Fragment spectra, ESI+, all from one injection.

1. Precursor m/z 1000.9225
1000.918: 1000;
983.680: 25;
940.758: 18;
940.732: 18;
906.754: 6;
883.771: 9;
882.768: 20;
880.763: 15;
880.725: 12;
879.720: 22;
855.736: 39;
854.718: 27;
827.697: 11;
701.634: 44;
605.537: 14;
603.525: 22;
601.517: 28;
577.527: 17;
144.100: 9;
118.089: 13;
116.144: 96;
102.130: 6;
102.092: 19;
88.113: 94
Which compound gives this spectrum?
Small ions: 116.144 C7H18N+, 88.113 C5H14N+. No confident formula. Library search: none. Elutes at 13.8 min.

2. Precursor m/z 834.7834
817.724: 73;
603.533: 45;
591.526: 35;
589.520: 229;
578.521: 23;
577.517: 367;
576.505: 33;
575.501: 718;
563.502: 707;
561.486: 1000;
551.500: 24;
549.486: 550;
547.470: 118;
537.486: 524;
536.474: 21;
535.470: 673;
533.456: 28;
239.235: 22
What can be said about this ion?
No confident formula. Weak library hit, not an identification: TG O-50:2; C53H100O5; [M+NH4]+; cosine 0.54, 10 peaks. Elutes at 14.2 min.

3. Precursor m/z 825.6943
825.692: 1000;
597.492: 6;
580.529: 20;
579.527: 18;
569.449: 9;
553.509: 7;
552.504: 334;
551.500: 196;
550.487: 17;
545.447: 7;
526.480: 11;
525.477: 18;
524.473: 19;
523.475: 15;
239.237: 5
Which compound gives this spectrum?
Tentative composition C53H93O6+. Elutes at 14.4 min.

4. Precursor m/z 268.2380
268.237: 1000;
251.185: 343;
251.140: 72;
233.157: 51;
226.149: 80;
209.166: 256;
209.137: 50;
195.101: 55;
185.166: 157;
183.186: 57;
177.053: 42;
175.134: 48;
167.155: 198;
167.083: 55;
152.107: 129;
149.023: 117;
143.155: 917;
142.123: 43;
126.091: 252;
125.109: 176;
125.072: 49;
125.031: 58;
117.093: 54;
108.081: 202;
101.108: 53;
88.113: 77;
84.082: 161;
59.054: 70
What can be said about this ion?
Precursor loses C3H9N to 209.166. Small ions: 167.155 C10H19N2+, 143.155 C8H19N2+, 108.081 C7H10N+, 101.108 C5H13N2+, 88.113 C5H14N+, 84.082 C5H10N+. No confident formula. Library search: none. Elutes at 14.6 min.

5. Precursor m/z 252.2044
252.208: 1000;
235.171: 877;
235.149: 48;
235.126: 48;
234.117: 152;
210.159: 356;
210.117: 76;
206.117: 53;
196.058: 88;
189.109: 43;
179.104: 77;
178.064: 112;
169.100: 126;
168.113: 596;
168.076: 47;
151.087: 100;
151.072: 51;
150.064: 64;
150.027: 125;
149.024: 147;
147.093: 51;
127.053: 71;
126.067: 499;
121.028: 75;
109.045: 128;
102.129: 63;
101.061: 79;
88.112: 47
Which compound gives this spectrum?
Precursor loses C3H6 to 210.159. Small ions: 102.129 C6H16N+, 88.112 C5H14N+. No confident formula. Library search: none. Elutes at 14.8 min.

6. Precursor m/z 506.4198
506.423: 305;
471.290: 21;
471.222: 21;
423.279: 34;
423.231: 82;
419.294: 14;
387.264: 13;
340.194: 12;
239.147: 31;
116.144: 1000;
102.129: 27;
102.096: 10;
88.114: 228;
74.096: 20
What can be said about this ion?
Small ions: 116.144 C7H18N+. Candidate ion formulas, none certain: C31H56NO4+ (41% of fragment height). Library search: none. Elutes at 14.9 min.

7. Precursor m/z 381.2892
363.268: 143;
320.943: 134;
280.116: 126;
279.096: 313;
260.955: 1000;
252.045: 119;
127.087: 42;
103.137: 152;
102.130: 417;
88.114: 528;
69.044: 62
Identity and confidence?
Small ions: 88.114 C5H14N+, 69.044 C3H5N2+. No confident formula. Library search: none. Elutes at 15.2 min.

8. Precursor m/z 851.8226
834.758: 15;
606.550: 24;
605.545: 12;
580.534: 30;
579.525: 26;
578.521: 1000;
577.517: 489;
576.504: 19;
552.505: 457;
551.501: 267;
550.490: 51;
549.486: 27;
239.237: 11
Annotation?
Tentative composition C54H108NO5+. The selected precursor is its M+1 isotope peak. Elutes at 15.2 min.

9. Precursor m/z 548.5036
548.503: 946 (C35H66NO3+ (precursor));
531.502: 25;
531.480: 109 (C35H63O3+ loss of NH3);
531.458: 38;
531.399: 143;
513.410: 25;
490.268: 24;
489.250: 64;
475.414: 1000 (C31H55O3+ loss of C4H11N);
468.394: 39;
465.361: 24;
465.276: 47;
465.218: 24;
461.286: 47;
419.351: 977 (C27H47O3+);
331.247: 27;
273.195: 24;
219.174: 89 (C15H23O+);
205.123: 23;
167.070: 289 (C9H11O3+);
163.112: 102 (C11H15O+);
149.059: 469 (C9H9O2+);
143.152: 17;
133.089: 21;
121.064: 16;
107.051: 226 (C7H7O+);
102.129: 52;
88.114: 113
Annotation?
[M+NH4]+ of C35H62O3; probably Irganox 1076, CCCCCCCCCCCCCCCCCCOC(=O)CCc1cc(C(C)(C)C)c(O)c(C(C)(C)C)c1 or a near isomer. Estimated probability 0.88. Elutes at 15.6 min.
Structure candidates for C35H62O3 [M+NH4]+, most likely first: Irganox 1076, CCCCCCCCCCCCCCCCCCOC(=O)CCc1cc(C(C)(C)C)c(O)c(C(C)(C)C)c1, p=0.40; none of these, p=0.60

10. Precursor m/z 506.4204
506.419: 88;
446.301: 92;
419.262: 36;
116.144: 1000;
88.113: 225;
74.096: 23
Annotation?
Candidate ion formulas, none certain: C31H56NO4+ (77% of fragment height). Top candidate: [M+H]+ of C31H55NO4. Assuming C31H56NO4+: fragments: 116.144 C7H18N+, 88.113 C5H14N+. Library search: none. Elutes at 15.7 min.

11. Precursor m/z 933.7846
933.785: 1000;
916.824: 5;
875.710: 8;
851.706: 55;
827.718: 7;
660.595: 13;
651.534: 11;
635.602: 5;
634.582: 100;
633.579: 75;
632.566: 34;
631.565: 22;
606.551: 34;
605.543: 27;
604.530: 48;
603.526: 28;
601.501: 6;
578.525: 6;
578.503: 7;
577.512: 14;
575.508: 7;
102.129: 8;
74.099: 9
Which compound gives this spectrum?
Tentative composition C61H105O6+. Elutes at 16.3 min.

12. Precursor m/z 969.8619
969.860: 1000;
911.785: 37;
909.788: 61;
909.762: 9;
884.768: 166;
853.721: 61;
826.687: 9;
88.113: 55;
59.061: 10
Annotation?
Small ions: 88.113 C5H14N+, 59.061 C2H7N2+. No confident formula. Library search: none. Elutes at 16.7 min.

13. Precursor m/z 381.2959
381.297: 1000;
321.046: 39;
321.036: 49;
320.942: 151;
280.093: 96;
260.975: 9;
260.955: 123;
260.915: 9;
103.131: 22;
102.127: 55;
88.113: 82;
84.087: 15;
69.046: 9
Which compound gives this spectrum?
Small ions: 102.127 C6H16N+, 88.113 C5H14N+, 69.046 C3H5N2+. No confident formula. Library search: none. Elutes at 16.8 min.

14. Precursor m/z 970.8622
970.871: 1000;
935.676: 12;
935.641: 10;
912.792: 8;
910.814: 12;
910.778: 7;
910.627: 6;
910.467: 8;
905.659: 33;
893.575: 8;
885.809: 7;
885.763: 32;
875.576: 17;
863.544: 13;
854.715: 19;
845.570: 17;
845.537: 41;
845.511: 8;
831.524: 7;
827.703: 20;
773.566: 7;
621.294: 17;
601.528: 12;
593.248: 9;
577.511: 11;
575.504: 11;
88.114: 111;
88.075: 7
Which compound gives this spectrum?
Small ions: 88.114 C5H14N+, 88.075 C4H10NO+. No confident formula. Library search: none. Elutes at 17.5 min.

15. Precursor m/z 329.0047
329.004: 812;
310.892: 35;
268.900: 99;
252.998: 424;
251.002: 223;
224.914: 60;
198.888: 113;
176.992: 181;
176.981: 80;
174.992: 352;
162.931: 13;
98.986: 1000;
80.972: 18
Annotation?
Tentative composition C9H19Cl3O4P+. The selected precursor is its M+2 isotope peak. Elutes at 17.9 min.

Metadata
Source: Homo sapiens
Material: white adipose tissue
Method: positive ion mode
Time: 7 days
Dose: 1 uM
Dataset: Metabolomics Workbench ST000675 - GNPS - Effects of rosiglitazone treatment on lipid composition
